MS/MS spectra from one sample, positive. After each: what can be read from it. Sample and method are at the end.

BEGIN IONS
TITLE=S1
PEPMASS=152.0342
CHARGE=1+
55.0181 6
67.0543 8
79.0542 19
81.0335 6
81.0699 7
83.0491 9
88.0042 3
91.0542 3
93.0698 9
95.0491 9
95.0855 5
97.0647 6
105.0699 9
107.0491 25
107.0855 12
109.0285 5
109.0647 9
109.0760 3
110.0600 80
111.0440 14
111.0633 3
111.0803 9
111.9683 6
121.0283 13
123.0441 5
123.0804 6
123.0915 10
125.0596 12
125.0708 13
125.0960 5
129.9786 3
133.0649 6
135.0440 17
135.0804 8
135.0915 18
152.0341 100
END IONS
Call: Low-mass fragments fit 109.0285 C6H5O2+, 81.0335 C5H5O+, 55.0181 C3H3O+. Observed at 59 s.

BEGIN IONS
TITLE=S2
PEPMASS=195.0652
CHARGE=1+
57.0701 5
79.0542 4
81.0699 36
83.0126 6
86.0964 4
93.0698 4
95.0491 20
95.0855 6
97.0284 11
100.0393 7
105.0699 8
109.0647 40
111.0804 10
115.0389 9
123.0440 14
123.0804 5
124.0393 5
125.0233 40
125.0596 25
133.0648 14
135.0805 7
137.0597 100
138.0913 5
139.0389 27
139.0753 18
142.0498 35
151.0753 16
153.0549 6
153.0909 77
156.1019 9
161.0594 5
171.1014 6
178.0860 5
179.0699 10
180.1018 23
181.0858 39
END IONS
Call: C10H11O4+; most likely C10H10O4 as [M+H]+. No structure assigned. Estimated probability 0.79. Observed at 55 s.
Annotated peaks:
  153.0549 = C8H9O3+ (loss of C2H2O)
  151.0753 = C9H11O2+ (loss of CO2)
  139.0753 = C8H11O2+ (loss of C2O2)
  139.0389 = C7H7O3+ (loss of C3H4O)
  137.0597 = C8H9O2+ (loss of C2H2O2)
  133.0648 = C9H9O+ (loss of CH2O3)
  125.0596 = C7H9O2+ (loss of C3H2O2)
  125.0233 = C6H5O3+ (loss of C4H6O)
  123.0804 = C8H11O+ (loss of C2O3)
  123.0440 = C7H7O2+ (loss of C3H4O2)
  115.0389 = C5H7O3+ (loss of C5H4O)
  111.0804 = C7H11O+ (loss of C3O3)
  109.0647 = C7H9O+ (loss of C3H2O3)
  105.0699 = C8H9+ (loss of C2H2O4)
  97.0284 = C5H5O2+ (loss of C5H6O2)
  95.0855 = C7H11+ (loss of C3O4)
  95.0491 = C6H7O+ (loss of C4H4O3)
  93.0698 = C7H9+ (loss of C3H2O4)
  83.0126 = C4H3O2+ (loss of C6H8O2)
  81.0699 = C6H9+ (loss of C4H2O4)
  79.0542 = C6H7+ (loss of C4H4O4)

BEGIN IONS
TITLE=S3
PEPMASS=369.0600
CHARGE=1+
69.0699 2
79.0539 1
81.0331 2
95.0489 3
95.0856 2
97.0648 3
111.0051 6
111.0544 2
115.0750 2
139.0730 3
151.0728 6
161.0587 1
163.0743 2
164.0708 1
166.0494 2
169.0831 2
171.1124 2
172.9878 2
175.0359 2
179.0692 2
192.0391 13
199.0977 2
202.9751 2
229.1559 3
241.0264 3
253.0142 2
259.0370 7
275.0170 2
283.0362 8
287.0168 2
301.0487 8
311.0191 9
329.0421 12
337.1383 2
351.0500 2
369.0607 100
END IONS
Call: Neutral losses: H2O to 351.0500. Low-mass fragments fit 171.1124 C8H15N2O2+, 115.0750 C6H11O2+, 97.0648 C6H9O+, 95.0856 C7H11+, 95.0489 C6H7O+, 81.0331 C5H5O+, 79.0539 C6H7+, 69.0699 C5H9+. Observed at 60 s.

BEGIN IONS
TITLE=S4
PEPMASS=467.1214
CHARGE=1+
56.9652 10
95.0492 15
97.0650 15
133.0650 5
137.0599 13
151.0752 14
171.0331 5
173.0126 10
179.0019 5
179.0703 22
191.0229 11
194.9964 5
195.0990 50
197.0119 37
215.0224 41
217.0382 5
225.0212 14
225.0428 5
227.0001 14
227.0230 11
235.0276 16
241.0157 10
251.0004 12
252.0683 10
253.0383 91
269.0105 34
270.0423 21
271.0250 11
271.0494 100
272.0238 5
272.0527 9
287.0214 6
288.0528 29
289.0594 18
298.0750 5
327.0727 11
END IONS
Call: Low-mass fragments fit 137.0599 C8H9O2+, 97.0650 C6H9O+, 95.0492 C6H7O+. Observed at 63 s.

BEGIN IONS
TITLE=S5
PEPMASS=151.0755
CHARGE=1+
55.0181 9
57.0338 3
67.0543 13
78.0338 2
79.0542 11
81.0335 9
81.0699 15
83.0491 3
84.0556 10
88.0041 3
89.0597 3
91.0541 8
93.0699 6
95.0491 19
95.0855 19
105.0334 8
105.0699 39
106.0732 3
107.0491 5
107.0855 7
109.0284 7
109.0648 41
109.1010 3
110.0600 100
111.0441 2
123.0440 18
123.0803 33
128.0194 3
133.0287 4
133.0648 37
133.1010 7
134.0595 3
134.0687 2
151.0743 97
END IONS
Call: Composition C9H11O2+; not identified further. Estimated probability 0.94. Observed at 62 s.
Annotated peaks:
  151.0743 = C9H11O2+ precursor
  133.0648 = C9H9O+ (loss of H2O)
  123.0803 = C8H11O+ (loss of CO)
  123.0440 = C7H7O2+ (loss of C2H4)
  109.0648 = C7H9O+ (loss of C2H2O)
  109.0284 = C6H5O2+ (loss of C3H6)
  107.0855 = C8H11+ (loss of CO2)
  107.0491 = C7H7O+ (loss of C2H4O)
  105.0699 = C8H9+ (loss of CH2O2)
  105.0334 = C7H5O+ (loss of C2H6O)
  95.0855 = C7H11+ (loss of C2O2)
  95.0491 = C6H7O+ (loss of C3H4O)
  93.0699 = C7H9+ (loss of C2H2O2)
  91.0541 = C7H7+ (loss of C2H4O2)
  81.0699 = C6H9+ (loss of C3H2O2)
  81.0335 = C5H5O+ (loss of C4H6O)
  79.0542 = C6H7+ (loss of C3H4O2)
  67.0543 = C5H7+ (loss of C4H4O2)
  55.0181 = C3H3O+ (loss of C6H8O)

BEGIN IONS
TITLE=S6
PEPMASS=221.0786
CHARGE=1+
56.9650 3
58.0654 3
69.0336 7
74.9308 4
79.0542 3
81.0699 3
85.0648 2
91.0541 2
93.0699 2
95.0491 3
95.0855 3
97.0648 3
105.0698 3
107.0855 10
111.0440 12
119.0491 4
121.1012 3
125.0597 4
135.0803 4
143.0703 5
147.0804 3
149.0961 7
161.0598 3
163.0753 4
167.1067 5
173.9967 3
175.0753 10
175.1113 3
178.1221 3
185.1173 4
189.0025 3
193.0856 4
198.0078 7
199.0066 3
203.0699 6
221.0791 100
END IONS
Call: Ion formula probably C10H14NaO4+. Another ion of the same compound would help confirm this. Estimated probability 0.88. Observed at 62 s.
Annotated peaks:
  221.0791 = C10H14NaO4+ precursor
  163.0753 = C10H11O2+ (loss of H3NaO2)
  161.0598 = C10H9O2+ (loss of H5NaO2)
  147.0804 = C10H11O+ (loss of H3NaO3)
  143.0703 = C7H11O3+ (loss of C3H3NaO)
  135.0803 = C9H11O+ (loss of CH3NaO3)
  125.0597 = C7H9O2+ (loss of C3H5NaO2)
  119.0491 = C8H7O+ (loss of C2H7NaO3)
  111.0440 = C6H7O2+ (loss of C4H7NaO2)
  107.0855 = C8H11+ (loss of C2H3NaO4)
  105.0698 = C8H9+ (loss of C2H5NaO4)
  97.0648 = C6H9O+ (loss of C4H5NaO3)
  95.0855 = C7H11+ (loss of C3H3NaO4)
  95.0491 = C6H7O+ (loss of C4H7NaO3)
  93.0699 = C7H9+ (loss of C3H5NaO4)
  91.0541 = C7H7+ (loss of C3H7NaO4)
  85.0648 = C5H9O+ (loss of C5H5NaO3)
  81.0699 = C6H9+ (loss of C4H5NaO4)
  79.0542 = C6H7+ (loss of C4H7NaO4)
  69.0336 = C4H5O+ (loss of C6H9NaO3)

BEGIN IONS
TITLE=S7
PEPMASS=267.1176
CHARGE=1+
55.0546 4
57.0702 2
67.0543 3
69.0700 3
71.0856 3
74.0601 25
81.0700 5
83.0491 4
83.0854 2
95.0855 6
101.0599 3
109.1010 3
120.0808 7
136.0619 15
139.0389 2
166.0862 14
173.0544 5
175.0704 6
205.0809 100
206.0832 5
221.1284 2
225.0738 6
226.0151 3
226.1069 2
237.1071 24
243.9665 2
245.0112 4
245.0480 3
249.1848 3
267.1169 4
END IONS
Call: C8H16N6NaO3+; most likely C8H16N6O3 as [M+Na]+. No structure assigned. This scan alone may not settle the call. Estimated probability 0.73. Observed at 53 s.
Chance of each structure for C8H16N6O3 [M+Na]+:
  COCN(COC)c1nc(N)nc(NCO)n1: 34%
  COCNc1nc(NCO)nc(NCOC)n1: 7%
  COCNc1nc(N)nc(N(CO)COC)n1: 4%
  none of these: 55%
Annotated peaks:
  267.1169 = C8H16N6NaO3+ precursor
  237.1071 = C7H14N6NaO2+ (loss of CH2O)
  205.0809 = C6H10N6NaO+ (loss of C2H6O2)
  136.0619 = C5H6N5+ (loss of C3H10NNaO3)
  74.0601 = C3H8NO+ (loss of C5H8N5NaO2)
  55.0546 = C4H7+

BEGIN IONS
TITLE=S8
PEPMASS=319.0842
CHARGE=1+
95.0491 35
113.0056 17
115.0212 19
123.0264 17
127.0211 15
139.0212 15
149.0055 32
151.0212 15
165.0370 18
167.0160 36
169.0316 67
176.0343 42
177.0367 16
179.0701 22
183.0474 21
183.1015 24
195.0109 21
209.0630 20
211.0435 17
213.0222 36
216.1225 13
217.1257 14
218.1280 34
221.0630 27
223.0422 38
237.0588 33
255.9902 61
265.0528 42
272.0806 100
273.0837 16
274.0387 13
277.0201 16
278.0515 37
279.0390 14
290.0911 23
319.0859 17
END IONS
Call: Neutral losses: 3 H2O to 265.0528, C6H12O6 to 139.0212. Low-mass fragments fit 95.0491 C6H7O+. Observed at 60 s.

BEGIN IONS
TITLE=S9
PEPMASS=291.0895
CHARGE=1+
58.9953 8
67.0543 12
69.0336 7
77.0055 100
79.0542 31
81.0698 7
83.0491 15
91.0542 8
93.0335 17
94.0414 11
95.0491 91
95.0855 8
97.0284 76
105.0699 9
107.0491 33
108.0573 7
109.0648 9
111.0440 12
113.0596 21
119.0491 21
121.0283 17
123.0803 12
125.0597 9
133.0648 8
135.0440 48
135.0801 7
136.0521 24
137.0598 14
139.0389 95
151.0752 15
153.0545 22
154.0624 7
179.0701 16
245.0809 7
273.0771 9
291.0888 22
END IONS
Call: C12H19O6S+; most likely C12H18O6S as [M+H]+. No structure assigned. Estimated probability 0.76. Observed at 57 s.
Annotated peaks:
  291.0888 = C12H19O6S+ precursor
  179.0701 = C10H11O3+ (loss of C2H8O3S)
  153.0545 = C8H9O3+ (loss of C4H10O3S)
  151.0752 = C9H11O2+ (loss of C3H8O4S)
  139.0389 = C7H7O3+ (loss of C5H12O3S)
  137.0598 = C8H9O2+ (loss of C4H10O4S)
  136.0521 = C8H8O2+•
  135.0801 = C9H11O+ (loss of C3H8O5S)
  135.0440 = C8H7O2+ (loss of C4H12O4S)
  133.0648 = C9H9O+ (loss of C3H10O5S)
  125.0597 = C7H9O2+ (loss of C5H10O4S)
  123.0803 = C8H11O+ (loss of C4H8O5S)
  121.0283 = C7H5O2+ (loss of C5H14O4S)
  119.0491 = C8H7O+ (loss of C4H12O5S)
  113.0596 = C6H9O2+ (loss of C6H10O4S)
  111.0440 = C6H7O2+ (loss of C6H12O4S)
  109.0648 = C7H9O+ (loss of C5H10O5S)
  107.0491 = C7H7O+ (loss of C5H12O5S)
  105.0699 = C8H9+ (loss of C4H10O6S)
  97.0284 = C5H5O2+ (loss of C7H14O4S)
  95.0855 = C7H11+ (loss of C5H8O6S)
  95.0491 = C6H7O+ (loss of C6H12O5S)
  94.0414 = C6H6O+•
  93.0335 = C6H5O+ (loss of C6H14O5S)
  91.0542 = C7H7+
  83.0491 = C5H7O+
  81.0698 = C6H9+
  79.0542 = C6H7+
  77.0055 = C2H5OS+
  69.0336 = C4H5O+
  67.0543 = C5H7+
  58.9953 = C2H3S+

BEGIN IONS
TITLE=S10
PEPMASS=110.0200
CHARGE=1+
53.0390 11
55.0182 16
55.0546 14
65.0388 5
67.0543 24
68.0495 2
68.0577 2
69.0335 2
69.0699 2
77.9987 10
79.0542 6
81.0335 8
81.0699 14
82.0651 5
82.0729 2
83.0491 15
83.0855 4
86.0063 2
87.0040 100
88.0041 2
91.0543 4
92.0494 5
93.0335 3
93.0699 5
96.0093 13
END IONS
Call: Low-mass fragments fit 55.0182 C3H3O+. Observed at 61 s.

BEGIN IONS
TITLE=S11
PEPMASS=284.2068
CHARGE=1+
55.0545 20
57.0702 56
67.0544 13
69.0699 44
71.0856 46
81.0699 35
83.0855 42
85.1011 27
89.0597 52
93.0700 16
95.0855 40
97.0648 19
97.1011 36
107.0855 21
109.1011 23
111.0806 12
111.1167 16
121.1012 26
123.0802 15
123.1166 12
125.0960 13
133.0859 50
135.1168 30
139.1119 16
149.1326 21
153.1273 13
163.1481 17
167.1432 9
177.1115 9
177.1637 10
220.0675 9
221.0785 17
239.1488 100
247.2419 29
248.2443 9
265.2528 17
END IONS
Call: C12H30NO6+; most likely C12H26O6 as [M+NH4]+. No structure assigned. Estimated probability 0.85. Observed at 54 s.
Chance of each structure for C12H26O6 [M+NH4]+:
  3,6,9,12,15-Pentaoxaheptadecan-1-ol, CCOCCOCCOCCOCCOCCO: 10%
  none of these: 90%
Annotated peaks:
  239.1488 = C10H23O6+ (loss of C2H7N)
  167.1432 = C11H19O+ (loss of CH11NO5)
  153.1273 = C10H17O+ (loss of C2H13NO5)
  149.1326 = C11H17+ (loss of CH13NO6)
  139.1119 = C9H15O+ (loss of C3H15NO5)
  135.1168 = C10H15+ (loss of C2H15NO6)
  133.0859 = C6H13O3+ (loss of C6H17NO3)
  125.0960 = C8H13O+ (loss of C4H17NO5)
  123.1166 = C9H15+ (loss of C3H15NO6)
  123.0802 = C8H11O+ (loss of C4H19NO5)
  121.1012 = C9H13+ (loss of C3H17NO6)
  111.1167 = C8H15+ (loss of C4H15NO6)
  111.0806 = C7H11O+ (loss of C5H19NO5)
  109.1011 = C8H13+ (loss of C4H17NO6)
  107.0855 = C8H11+ (loss of C4H19NO6)
  97.1011 = C7H13+ (loss of C5H17NO6)
  97.0648 = C6H9O+ (loss of C6H21NO5)
  95.0855 = C7H11+ (loss of C5H19NO6)
  93.0700 = C7H9+ (loss of C5H21NO6)
  89.0597 = C4H9O2+ (loss of C8H21NO4)
  85.1011 = C6H13+ (loss of C6H17NO6)
  83.0855 = C6H11+
  81.0699 = C6H9+
  71.0856 = C5H11+
  69.0699 = C5H9+
  67.0544 = C5H7+
  57.0702 = C4H9+
  55.0545 = C4H7+

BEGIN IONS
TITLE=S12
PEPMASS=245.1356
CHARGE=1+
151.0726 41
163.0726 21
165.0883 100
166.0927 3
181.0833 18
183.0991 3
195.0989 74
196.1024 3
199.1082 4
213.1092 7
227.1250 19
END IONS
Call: Ion formula probably C8H17N6O3+. Estimated probability 0.70. Observed at 55 s.
Chance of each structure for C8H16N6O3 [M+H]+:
  COCNc1nc(NCO)nc(NCOC)n1: 30%
  COCN(COC)c1nc(N)nc(NCO)n1: 18%
  none of these: 52%
Annotated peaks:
  227.1250 = C8H15N6O2+ (loss of H2O)
  213.1092 = C7H13N6O2+ (loss of CH4O)
  195.0989 = C7H11N6O+ (loss of CH6O2)
  181.0833 = C6H9N6O+ (loss of C2H8O2)
  165.0883 = C6H9N6+ (loss of C2H8O3)
  163.0726 = C6H7N6+ (loss of C2H10O3)

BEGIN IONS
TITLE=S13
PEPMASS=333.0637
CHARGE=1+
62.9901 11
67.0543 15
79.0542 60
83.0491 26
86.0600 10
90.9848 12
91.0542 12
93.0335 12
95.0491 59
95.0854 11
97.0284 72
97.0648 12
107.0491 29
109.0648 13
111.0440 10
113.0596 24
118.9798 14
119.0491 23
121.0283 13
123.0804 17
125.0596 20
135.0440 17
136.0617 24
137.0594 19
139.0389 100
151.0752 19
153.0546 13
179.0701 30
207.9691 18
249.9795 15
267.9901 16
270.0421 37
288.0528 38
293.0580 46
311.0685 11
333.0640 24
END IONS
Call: Low-mass fragments fit 153.0546 C8H9O3+, 139.0389 C7H7O3+, 125.0596 C7H9O2+, 123.0804 C8H11O+, 113.0596 C6H9O2+, 111.0440 C6H7O2+, 109.0648 C7H9O+, 107.0491 C7H7O+, 97.0648 C6H9O+, 97.0284 C5H5O2+, 95.0854 C7H11+, 95.0491 C6H7O+, 93.0335 C6H5O+, 91.0542 C7H7+, 86.0600 C4H8NO+, 83.0491 C5H7O+, 79.0542 C6H7+, 67.0543 C5H7+. Formula candidates: C16H14ClN2O4+ (score 0.10, explains 78%). Observed at 62 s.

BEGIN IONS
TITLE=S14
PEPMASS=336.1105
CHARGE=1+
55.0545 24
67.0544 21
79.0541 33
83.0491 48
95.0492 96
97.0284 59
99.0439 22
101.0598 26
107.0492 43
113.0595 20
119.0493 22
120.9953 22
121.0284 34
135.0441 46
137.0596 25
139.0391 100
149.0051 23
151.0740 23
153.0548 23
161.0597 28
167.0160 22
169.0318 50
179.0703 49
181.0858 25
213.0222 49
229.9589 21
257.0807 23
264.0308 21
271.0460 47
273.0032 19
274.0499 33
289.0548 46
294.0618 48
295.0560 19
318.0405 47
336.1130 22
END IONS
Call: Reads as calcium adduct ion (CaC15H22NO5+). Estimated probability 0.56. Observed at 53 s.

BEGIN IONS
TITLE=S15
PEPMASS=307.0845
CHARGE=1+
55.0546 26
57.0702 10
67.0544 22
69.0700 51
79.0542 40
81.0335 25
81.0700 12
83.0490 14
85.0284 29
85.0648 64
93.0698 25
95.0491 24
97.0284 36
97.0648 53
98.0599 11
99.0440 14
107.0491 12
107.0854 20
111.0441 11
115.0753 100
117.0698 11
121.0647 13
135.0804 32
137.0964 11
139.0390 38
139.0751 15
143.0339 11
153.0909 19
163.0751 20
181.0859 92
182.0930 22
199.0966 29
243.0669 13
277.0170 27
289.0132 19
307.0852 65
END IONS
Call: Low-mass fragments fit 143.0339 C6H7O4+, 139.0390 C7H7O3+, 137.0964 C9H13O+, 135.0804 C9H11O+, 121.0647 C8H9O+, 117.0698 C9H9+, 115.0753 C6H11O2+, 111.0441 C6H7O2+, 107.0854 C8H11+, 107.0491 C7H7O+, 99.0440 C5H7O2+, 98.0599 C5H8NO+, 97.0648 C6H9O+, 97.0284 C5H5O2+, 95.0491 C6H7O+, 93.0698 C7H9+, 85.0648 C5H9O+, 85.0284 C4H5O2+, 83.0490 C5H7O+, 81.0700 C6H9+, 81.0335 C5H5O+, 79.0542 C6H7+, 69.0700 C5H9+, 67.0544 C5H7+, 57.0702 C4H9+, 55.0546 C4H7+. Observed at 57 s.

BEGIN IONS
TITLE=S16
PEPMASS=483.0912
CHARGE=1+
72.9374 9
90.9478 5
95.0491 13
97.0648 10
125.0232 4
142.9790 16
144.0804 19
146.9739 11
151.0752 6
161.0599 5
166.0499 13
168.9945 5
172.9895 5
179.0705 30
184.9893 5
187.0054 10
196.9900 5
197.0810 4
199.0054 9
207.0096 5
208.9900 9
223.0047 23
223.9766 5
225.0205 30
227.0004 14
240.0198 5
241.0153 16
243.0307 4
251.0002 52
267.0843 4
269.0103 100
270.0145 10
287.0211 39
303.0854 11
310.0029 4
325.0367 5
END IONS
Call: Likely metal adduct ion. Estimated probability 0.54. Observed at 64 s.

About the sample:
Sample origin: Alternaria
Mass spectrometer: Q Exactive
Study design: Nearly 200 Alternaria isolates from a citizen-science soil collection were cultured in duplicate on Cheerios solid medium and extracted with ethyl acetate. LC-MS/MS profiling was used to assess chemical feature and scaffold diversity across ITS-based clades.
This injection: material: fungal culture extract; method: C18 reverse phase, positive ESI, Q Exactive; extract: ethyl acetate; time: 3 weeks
Data set: Chemical and Genetic Fungal Diversity
